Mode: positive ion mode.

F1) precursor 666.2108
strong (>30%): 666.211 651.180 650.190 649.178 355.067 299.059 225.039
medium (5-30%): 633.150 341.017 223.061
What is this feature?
Likely siloxane background ion. This scan alone may not settle the call. RT = 798 s

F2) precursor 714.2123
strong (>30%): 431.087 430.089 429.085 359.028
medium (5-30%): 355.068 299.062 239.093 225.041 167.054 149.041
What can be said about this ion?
Likely siloxane background ion. This scan alone may not settle the call. RT = 799 s

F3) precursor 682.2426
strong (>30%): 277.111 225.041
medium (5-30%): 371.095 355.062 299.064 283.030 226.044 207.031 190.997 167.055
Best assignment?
Likely siloxane background ion. This scan alone may not settle the call. RT = 802 s

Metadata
Organism or sample type: Citrus sinensis
Instrument: maXis 4G
Material: leaf
Strain: Valencia orange
Extract: ethanol
Project: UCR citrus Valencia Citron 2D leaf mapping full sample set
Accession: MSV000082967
